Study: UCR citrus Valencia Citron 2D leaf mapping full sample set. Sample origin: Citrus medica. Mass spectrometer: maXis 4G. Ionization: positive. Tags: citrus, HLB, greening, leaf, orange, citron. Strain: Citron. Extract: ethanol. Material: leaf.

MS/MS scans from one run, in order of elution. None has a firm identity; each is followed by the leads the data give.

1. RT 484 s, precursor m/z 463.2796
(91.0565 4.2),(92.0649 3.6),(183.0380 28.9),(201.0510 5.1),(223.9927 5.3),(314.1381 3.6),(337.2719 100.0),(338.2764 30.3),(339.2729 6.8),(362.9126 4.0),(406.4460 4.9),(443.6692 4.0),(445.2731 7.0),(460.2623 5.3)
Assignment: [M+H]+ of C23H43O7P; a weak lead is CCCCCC=CCC=CCCCCCCCC(=O)OCC(O)COP(=O)(O)OCC or something close to it. Likely class: Glycerophospholipids. This scan alone may not settle the call. Estimated probability 0.66.
Peaks: m/z 445.2731 C23H42O6P+ (loss of H2O); m/z 337.2719 C21H37O3+; m/z 201.0510 C5H14O6P+
Candidates for C23H43O7P [M+H]+, with the chance of each: CCCCCC=CCC=CCCCCCCCC(=O)OCC(O)COP(=O)(O)OCC, p=0.66; not listed, p=0.34

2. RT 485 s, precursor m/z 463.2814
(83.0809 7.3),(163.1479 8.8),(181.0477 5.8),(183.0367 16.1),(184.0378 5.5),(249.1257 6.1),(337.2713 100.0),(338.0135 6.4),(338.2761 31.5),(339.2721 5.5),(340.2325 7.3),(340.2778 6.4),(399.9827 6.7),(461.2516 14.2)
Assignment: [M+H]+ of C23H43O7P; a weak lead is CCCCCC=CCC=CCCCCCCCC(=O)OCC(O)COP(=O)(O)OCC or something close to it. Likely class: Glycerophospholipids. This scan alone may not settle the call. Estimated probability 0.66.
Peaks: m/z 337.2713 C21H37O3+; m/z 181.0477 C9H9O4+; m/z 163.1479 C12H19+
Candidates for C23H43O7P [M+H]+, with the chance of each: CCCCCC=CCC=CCCCCCCCC(=O)OCC(O)COP(=O)(O)OCC, p=0.66; not listed, p=0.34

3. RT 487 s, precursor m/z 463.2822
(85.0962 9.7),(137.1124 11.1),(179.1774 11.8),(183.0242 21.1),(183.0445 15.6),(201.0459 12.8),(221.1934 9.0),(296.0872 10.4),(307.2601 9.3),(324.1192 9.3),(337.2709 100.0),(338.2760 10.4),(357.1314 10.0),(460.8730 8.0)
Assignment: Likely CCCCCC=CCC=CCCCCCCCC(=O)OCC(O)COP(=O)(O)OCC or a close isomer (C23H43O7P, [M+H]+). Likely class: Glycerophospholipids. Estimated probability 0.73.
Peaks: m/z 337.2709 C21H37O3+; m/z 307.2601 C20H35O2+; m/z 183.0445 C12H7O2+; m/z 179.1774 C13H23+
Candidates for C23H43O7P [M+H]+, with the chance of each: CCCCCC=CCC=CCCCCCCCC(=O)OCC(O)COP(=O)(O)OCC, p=0.73; not listed, p=0.27

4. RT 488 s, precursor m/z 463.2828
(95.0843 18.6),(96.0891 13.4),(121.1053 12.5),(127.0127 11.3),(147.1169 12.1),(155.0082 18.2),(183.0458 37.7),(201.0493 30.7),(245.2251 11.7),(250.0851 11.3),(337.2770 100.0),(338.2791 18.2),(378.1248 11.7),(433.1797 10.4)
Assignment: Best ion formula, uncertain: C23H44O7P+.

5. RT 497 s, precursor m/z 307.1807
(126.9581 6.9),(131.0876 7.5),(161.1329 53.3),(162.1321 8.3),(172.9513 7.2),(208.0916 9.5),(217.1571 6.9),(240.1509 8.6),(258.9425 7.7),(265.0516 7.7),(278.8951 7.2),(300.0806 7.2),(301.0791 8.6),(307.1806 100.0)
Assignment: Ion formula C20H23N2O+; adduct and structure open.

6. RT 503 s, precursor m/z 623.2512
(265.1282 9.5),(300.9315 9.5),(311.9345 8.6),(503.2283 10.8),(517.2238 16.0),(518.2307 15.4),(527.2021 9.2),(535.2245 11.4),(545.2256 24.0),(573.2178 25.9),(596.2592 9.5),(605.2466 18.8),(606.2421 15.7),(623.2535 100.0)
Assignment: Best ion formula, uncertain: C35H35N4O7+. Estimated probability 0.57.
Peaks: m/z 623.2535 C35H35N4O7+ (precursor); m/z 545.2256 C31H33N2O7+ (loss of C4H2N2); m/z 535.2245 C33H31N2O5+ (loss of C2H4N2O2)

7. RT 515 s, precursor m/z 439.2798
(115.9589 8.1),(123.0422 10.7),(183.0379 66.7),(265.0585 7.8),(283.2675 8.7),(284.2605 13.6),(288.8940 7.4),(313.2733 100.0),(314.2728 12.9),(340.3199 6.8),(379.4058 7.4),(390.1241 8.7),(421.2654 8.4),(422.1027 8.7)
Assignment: Ion C21H44O7P+, likely [M+H]+ of C21H43O7P; structure open. Likely class: Glycerophospholipids. This scan alone may not settle the call. Estimated probability 0.82.
Peaks: m/z 313.2733 C19H37O3+
Candidates for C21H43O7P [M+H]+, with the chance of each: CCCCCCCCCCCCCCCC(=O)OCC(O)COP(=O)(O)OCC, p=0.35; CCCCCCCCCCCCCCCC(=O)OCC(O)COP(=O)(OC)OC, p=0.11; not listed, p=0.54

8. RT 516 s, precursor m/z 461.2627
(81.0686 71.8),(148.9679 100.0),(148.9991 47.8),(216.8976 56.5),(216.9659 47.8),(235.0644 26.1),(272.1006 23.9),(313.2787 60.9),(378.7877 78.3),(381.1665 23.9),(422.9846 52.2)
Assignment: Best ion formula, uncertain: C21H43NaO7P+. This ion alone may not settle the call.

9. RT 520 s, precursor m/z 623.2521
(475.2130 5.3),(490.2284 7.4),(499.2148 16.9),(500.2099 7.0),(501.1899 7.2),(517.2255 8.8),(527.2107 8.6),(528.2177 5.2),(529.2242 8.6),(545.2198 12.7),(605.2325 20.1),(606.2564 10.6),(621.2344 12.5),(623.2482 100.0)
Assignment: Ion C35H35N4O7+, likely [M+H]+ of C35H34N4O7; structure open. Likely class: Tetrapyrroles and derivatives. This scan alone may not settle the call. Estimated probability 0.88.
Peaks: m/z 623.2482 C35H35N4O7+ (precursor); m/z 605.2325 C35H33N4O6+ (loss of H2O); m/z 545.2198 C33H29N4O4+ (loss of C2H6O3); m/z 527.2107 C33H27N4O3+ (loss of C2H8O4); m/z 517.2255 C32H29N4O3+
Candidates for C35H34N4O7 [M+H]+, with the chance of each: CCC1=C(C)c2cc3nc(cc4[nH]c(c5c6[nH]c(cc1n2)c(C)c6C(=O)OC5=O)C(CCC(=O)OC)C4C)C(C)=C3C=CC(=O)O, p=0.05; C=CC1=C(C)C2=NC1=CC1=NC(=CC3=NC4=C(C5=NC(=C2)C(C)C5CCC(=O)O)C(O)(C(=O)OC)OC(=O)C4=C3C)C(CC)=C1C (in silico), p=0.04; CCC1=C(C)c2cc3[nH]c(cc4nc(c5c6[nH]c(cc1n2)c(C)c6C(=O)C5(O)C(=O)OC)C(C=CC(=O)O)=C4C)c(C)c3C(C)O (in silico), p=0.03; not listed, p=0.88

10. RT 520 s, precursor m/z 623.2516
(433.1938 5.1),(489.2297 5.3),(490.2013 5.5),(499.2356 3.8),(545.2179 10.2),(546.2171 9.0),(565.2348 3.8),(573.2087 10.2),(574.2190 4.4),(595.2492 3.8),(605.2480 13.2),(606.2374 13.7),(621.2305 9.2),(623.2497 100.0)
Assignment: Ion C35H35N4O7+, likely [M+H]+ of C35H34N4O7; structure open. Likely class: Tetrapyrroles and derivatives. This scan alone may not settle the call. Estimated probability 0.89.
Peaks: m/z 623.2497 C35H35N4O7+ (precursor); m/z 595.2492 C34H35N4O6+ (loss of CO); m/z 573.2087 C34H29N4O5+ (loss of CH6O2); m/z 565.2348 C34H33N2O6+ (loss of CH2N2O); m/z 545.2179 C33H29N4O4+ (loss of C2H6O3); m/z 490.2013 C32H28NO4+
Candidates for C35H34N4O7 [M+H]+, with the chance of each: CCC1=C(C)c2cc3nc(cc4[nH]c(c5c6[nH]c(cc1n2)c(C)c6C(=O)OC5=O)C(CCC(=O)OC)C4C)C(C)=C3C=CC(=O)O, p=0.05; C=CC1=C(C)C2=NC1=CC1=NC(=CC3=NC4=C(C5=NC(=C2)C(C)C5CCC(=O)O)C(O)(C(=O)OC)OC(=O)C4=C3C)C(CC)=C1C (in silico), p=0.05; CCC1=C(C)c2cc3[nH]c(cc4nc(c5c6[nH]c(cc1n2)c(C)c6C(=O)C5(O)C(=O)OC)C(C=CC(=O)O)=C4C)c(C)c3C(C)O (in silico), p=0.03; not listed, p=0.87

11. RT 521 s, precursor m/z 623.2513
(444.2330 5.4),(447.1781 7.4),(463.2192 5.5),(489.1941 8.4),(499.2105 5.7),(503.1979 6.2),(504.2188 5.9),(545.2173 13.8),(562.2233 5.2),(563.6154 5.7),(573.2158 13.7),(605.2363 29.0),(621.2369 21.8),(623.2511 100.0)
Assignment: Ion C35H35N4O7+, likely [M+H]+ of C35H34N4O7; structure open. Likely class: Tetrapyrroles and derivatives. This scan alone may not settle the call. Estimated probability 0.89.
Peaks: m/z 623.2511 C35H35N4O7+ (precursor); m/z 605.2363 C35H33N4O6+ (loss of H2O); m/z 573.2158 C34H29N4O5+ (loss of CH6O2); m/z 545.2173 C33H29N4O4+ (loss of C2H6O3); m/z 504.2188 C33H30NO4+; m/z 503.1979 C32H27N2O4+; m/z 489.1941 C30H25N4O3+; m/z 444.2330 C32H30NO+
Candidates for C35H34N4O7 [M+H]+, with the chance of each: CCC1=C(C)c2cc3nc(cc4[nH]c(c5c6[nH]c(cc1n2)c(C)c6C(=O)OC5=O)C(CCC(=O)OC)C4C)C(C)=C3C=CC(=O)O, p=0.05; C=CC1=C(C)C2=NC1=CC1=NC(=CC3=NC4=C(C5=NC(=C2)C(C)C5CCC(=O)O)C(O)(C(=O)OC)OC(=O)C4=C3C)C(CC)=C1C (in silico), p=0.05; CCC1=C(C)c2cc3[nH]c(cc4nc(c5c6[nH]c(cc1n2)c(C)c6C(=O)C5(O)C(=O)OC)C(C=CC(=O)O)=C4C)c(C)c3C(C)O (in silico), p=0.03; not listed, p=0.87

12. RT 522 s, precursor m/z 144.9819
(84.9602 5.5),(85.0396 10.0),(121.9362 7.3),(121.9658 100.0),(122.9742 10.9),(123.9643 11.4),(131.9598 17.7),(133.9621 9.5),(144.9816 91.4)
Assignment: Reads as inorganic or metal-containing ion. Estimated probability 0.80.

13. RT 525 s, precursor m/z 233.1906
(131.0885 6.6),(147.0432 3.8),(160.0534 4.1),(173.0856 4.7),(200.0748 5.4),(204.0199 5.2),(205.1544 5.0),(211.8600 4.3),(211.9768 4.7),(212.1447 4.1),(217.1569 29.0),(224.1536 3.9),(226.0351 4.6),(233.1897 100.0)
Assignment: Best ion formula, uncertain: C16H25O+. This scan alone may not settle the call.

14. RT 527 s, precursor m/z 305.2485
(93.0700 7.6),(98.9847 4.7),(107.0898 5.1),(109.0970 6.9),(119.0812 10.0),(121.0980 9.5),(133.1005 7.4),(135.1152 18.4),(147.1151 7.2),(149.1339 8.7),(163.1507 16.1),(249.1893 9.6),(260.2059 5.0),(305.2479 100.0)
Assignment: Ion formula C20H33O2+; adduct and structure open.

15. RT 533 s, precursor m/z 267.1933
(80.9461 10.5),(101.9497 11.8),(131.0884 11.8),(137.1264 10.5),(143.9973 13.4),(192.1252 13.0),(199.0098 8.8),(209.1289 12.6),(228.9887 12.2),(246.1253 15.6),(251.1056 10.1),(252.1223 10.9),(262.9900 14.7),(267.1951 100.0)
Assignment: Best ion formula, uncertain: C16H27O3+. This spectrum alone may not be enough to confirm it. Much of the strong signal is not assigned to this ion.
